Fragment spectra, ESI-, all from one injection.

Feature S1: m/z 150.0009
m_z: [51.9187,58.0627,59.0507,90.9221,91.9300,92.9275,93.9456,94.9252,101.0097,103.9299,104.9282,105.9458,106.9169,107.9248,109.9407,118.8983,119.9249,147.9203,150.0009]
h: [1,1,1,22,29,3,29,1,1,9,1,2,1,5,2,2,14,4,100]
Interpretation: Likely inorganic or metal-containing ion. The spectrum may be mixed. RT = 6.6 min Collision energy 21.5.

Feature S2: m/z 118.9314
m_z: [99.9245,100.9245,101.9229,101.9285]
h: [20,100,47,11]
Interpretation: Likely inorganic or metal-containing ion. The spectrum may be mixed. RT = 6.5 min Collision energy 21.5.

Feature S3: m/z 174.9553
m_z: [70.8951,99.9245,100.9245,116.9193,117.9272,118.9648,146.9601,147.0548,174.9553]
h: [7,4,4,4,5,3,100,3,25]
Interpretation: Likely inorganic or metal-containing ion. RT = 6.5 min Collision energy 21.5.

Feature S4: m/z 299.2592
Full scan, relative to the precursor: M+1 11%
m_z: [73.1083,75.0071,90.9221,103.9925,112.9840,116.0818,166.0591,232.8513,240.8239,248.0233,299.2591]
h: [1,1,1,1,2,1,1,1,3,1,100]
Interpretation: Ion formula probably C18H35O3-. RT = 6.4 min Collision energy 21.5.

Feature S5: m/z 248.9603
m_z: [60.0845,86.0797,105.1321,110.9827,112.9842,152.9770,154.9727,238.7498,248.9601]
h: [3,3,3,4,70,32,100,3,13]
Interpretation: Likely inorganic or metal-containing ion. RT = 6.6 min Collision energy 21.5.

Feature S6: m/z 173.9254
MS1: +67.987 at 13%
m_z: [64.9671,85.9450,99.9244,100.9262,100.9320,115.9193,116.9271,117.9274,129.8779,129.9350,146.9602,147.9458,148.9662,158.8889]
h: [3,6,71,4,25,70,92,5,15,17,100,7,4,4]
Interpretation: Likely inorganic or metal-containing ion. RT = 6.4 min Collision energy 21.5.

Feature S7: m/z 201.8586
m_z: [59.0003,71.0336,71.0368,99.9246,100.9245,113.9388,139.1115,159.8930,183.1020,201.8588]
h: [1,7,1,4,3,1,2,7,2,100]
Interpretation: Likely inorganic or metal-containing ion. This scan alone may not settle the call. The spectrum may be mixed. RT = 6.6 min Collision energy 21.5.

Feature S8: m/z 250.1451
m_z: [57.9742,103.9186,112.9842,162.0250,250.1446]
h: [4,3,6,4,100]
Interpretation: Likely inorganic or metal-containing ion. This scan alone may not settle the call. The spectrum may be mixed. RT = 6.5 min Collision energy 21.5.

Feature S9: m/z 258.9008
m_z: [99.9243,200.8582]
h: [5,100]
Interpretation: Likely inorganic or metal-containing ion. This scan alone may not settle the call. RT = 6.6 min Collision energy 21.5.

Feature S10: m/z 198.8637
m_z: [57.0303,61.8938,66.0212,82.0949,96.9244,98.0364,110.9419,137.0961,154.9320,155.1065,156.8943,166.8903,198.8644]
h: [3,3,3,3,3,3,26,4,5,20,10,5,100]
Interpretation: Likely inorganic or metal-containing ion. The spectrum may be mixed. RT = 6.5 min Collision energy 21.5.

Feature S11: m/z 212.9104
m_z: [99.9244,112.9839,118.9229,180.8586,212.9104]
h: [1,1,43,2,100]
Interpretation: Likely inorganic or metal-containing ion. RT = 6.4 min Collision energy 21.5.

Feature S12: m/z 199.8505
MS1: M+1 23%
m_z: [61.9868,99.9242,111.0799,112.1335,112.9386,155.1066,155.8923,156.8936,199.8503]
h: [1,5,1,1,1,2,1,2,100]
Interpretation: Likely inorganic or metal-containing ion. RT = 6.5 min Collision energy 21.5.

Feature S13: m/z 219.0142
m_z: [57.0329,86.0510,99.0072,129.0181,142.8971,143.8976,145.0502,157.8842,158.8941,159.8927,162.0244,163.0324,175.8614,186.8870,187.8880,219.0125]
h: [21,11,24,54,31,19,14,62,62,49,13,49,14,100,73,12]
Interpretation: Likely inorganic or metal-containing ion. The spectrum may be mixed. RT = 6.6 min Collision energy 21.5.

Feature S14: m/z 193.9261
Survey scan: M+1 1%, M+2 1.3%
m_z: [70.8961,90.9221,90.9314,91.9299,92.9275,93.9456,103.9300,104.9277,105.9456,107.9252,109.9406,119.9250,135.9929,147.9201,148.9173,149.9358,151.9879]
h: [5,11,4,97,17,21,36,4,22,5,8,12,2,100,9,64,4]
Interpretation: Likely inorganic or metal-containing ion. RT = 6.5 min Collision energy 21.5.

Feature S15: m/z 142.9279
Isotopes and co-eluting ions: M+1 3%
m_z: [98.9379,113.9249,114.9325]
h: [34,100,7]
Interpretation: Likely inorganic or metal-containing ion. This scan alone may not settle the call. RT = 6.5 min Collision energy 21.5.

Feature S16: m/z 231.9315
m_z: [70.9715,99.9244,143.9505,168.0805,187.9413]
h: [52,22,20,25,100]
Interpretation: Likely inorganic or metal-containing ion. The spectrum may be mixed. RT = 6.5 min Collision energy 21.5.

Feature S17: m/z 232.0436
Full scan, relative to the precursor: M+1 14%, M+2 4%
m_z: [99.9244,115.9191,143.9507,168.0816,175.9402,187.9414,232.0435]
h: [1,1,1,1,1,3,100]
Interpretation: Likely inorganic or metal-containing ion. RT = 6.6 min Collision energy 21.5.

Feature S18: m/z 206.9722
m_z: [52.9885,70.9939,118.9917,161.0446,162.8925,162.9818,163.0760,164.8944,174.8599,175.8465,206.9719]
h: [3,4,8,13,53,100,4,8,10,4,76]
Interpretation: Likely inorganic or metal-containing ion. The spectrum may be mixed. RT = 6.4 min Collision energy 21.5.

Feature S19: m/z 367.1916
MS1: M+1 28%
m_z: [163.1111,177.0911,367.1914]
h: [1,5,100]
assignment: [null,"C11H13O2- (C12H14O2 lost)","C23H27O4- (precursor)"]
Interpretation: Ion formula probably C23H27O4-. This scan alone may not settle the call. RT = 6.6 min Collision energy 21.5.
Chance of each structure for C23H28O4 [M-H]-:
CCCOc1ccc(C2COc3c(ccc4c3CCC(C)(C)O4)C2)c(O)c1 0.15
not listed 0.85

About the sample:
Organism: Solanum lycopersicum
MS platform: Thermo Q Exactive Plus Orbitrap
Study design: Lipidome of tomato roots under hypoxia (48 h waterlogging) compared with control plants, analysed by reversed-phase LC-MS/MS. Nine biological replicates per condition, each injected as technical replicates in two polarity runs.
Method: C30 reversed phase, negative mode
Extract: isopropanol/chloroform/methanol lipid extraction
Strain: Moneymaker
Treatment: control (no waterlogging)
Material: roots
Project: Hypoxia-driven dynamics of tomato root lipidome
